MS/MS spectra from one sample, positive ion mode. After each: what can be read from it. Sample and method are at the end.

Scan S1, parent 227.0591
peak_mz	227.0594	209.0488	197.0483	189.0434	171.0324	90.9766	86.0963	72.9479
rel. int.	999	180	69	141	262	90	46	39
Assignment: Reads as metal adduct ion. This scan alone may not settle the call. Retention time: 3.3 min.

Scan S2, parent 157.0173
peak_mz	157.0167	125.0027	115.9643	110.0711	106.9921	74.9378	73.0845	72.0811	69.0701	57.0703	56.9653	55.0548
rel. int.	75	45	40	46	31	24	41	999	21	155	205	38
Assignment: Reads as inorganic or metal-containing ion. This scan alone may not settle the call. Retention time: 3.3 min.

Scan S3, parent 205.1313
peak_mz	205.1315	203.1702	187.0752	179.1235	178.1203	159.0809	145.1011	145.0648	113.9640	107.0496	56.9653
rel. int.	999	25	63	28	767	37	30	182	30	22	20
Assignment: Tentative composition C10H18N2NaO+. Retention time: 3.3 min.
Peaks:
  205.1315 C10H18N2NaO+ (precursor)
  178.1203 C9H17NNaO+ loss of HCN

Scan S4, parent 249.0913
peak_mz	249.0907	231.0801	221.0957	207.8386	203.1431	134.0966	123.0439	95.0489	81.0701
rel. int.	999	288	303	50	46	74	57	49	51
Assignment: Likely formula C17H12O2 ([M+H]+, ion C17H13O2+). Retention time: 3.3 min.
Peaks:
  249.0907 C17H13O2+ (precursor)
  231.0801 C17H11O+ loss of H2O
  221.0957 C16H13O+ loss of CO
  123.0439 C7H7O2+ loss of C10H6
  95.0489 C6H7O+ loss of C11H6O
Ranked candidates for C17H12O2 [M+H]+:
  16,17-dihydro-15H-cyclopenta[a]phenanthrene-3,4-dione, O=C1C=Cc2c(ccc3c4c(ccc23)CCC4)C1=O 0.20
  2,6-dihydro-1H-cyclopenta[a]phenanthrene-3,17-dione, O=C1C=C2CC=c3c4c(ccc3=C2CC1)C(=O)C=C4 0.04
  something else 0.76

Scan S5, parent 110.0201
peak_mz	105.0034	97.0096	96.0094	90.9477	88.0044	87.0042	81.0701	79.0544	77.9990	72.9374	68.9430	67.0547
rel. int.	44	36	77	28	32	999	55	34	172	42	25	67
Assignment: Probably not a sample metabolite as such: magnesium adduct ion, MgC2H4N3O+. This scan alone may not settle the call. Retention time: 3.3 min.

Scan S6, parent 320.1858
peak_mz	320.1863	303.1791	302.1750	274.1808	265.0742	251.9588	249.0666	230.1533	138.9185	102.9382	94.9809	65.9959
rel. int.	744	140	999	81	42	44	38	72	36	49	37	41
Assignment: The ion is C18H26NO4+. This scan alone may not settle the call. Retention time: 3.3 min.
Peaks:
  320.1863 C18H26NO4+ (precursor)
  302.1750 C18H24NO3+ loss of H2O
  274.1808 C17H24NO2+ loss of CH2O2
  230.1533 C15H20NO+ loss of C3H6O3

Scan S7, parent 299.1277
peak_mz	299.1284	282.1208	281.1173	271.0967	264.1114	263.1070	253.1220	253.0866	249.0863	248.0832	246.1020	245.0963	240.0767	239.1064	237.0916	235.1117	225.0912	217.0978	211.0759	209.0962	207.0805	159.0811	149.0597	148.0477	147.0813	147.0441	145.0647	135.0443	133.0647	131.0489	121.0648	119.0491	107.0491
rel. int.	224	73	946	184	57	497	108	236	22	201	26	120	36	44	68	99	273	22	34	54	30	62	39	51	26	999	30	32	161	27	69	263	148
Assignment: Likely Enterolactone, O=C1OCC(Cc2cccc(O)c2)C1Cc1cccc(O)c1 (C18H18O4, [M+H]+). Retention time: 3.4 min.
Peaks:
  299.1284 C18H19O4+ (precursor)
  281.1173 C18H17O3+ loss of H2O
  271.0967 C16H15O4+ loss of C2H4
  263.1070 C18H15O2+ loss of 2 H2O
  253.1220 C17H17O2+ loss of CH2O2
  253.0866 C16H13O3+ loss of C2H6O
  248.0832 C17H12O2+•
  245.0963 C18H13O+ loss of 3 H2O
  239.1064 C16H15O2+ loss of C2H4O2
  237.0916 C16H13O2+ loss of C2H6O2
  235.1117 C17H15O+ loss of CH2O2 + H2O
  225.0912 C15H13O2+ loss of C3H6O2
  209.0962 C15H13O+ loss of C3H6O3
  159.0811 C11H11O+ loss of C7H8O3
  147.0441 C9H7O2+ loss of C9H12O2
  133.0647 C9H9O+ loss of C9H10O3
  121.0648 C8H9O+ loss of C10H10O3
  119.0491 C8H7O+ loss of C10H12O3
  107.0491 C7H7O+ loss of C11H12O3
Ranked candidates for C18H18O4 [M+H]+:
  Enterolactone, O=C1OCC(Cc2cccc(O)c2)C1Cc1cccc(O)c1 0.74
  something else 0.26

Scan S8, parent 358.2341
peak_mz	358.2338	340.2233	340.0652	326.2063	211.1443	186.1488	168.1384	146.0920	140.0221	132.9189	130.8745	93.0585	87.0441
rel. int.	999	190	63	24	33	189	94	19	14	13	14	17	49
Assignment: Tentative composition C17H32N3O5+. This scan alone may not settle the call. Retention time: 3.4 min.
Peaks:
  358.2338 C17H32N3O5+ (precursor)
  340.2233 C17H30N3O4+ loss of H2O
  326.2063 C16H28N3O4+ loss of CH4O
  211.1443 C11H19N2O2+ loss of C6H13NO3
  186.1488 C10H20NO2+ loss of C7H12N2O3
  168.1384 C10H18NO+ loss of C7H14N2O4
  146.0920 C5H12N3O2+
  87.0441 C4H7O2+

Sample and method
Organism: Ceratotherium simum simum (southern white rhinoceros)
MS platform: Q Exactive
Study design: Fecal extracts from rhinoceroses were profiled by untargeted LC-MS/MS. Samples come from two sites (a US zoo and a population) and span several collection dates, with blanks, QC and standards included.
Health: healthy
Method: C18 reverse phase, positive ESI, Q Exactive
Sex: female
Extract: methanol-water (1:1)
Material: feces
Latitude and longitude as deposited: 32.88 N, 117.23 W
Setting: zoo
Study: SD Zoo - Rhino fecal samples 2019
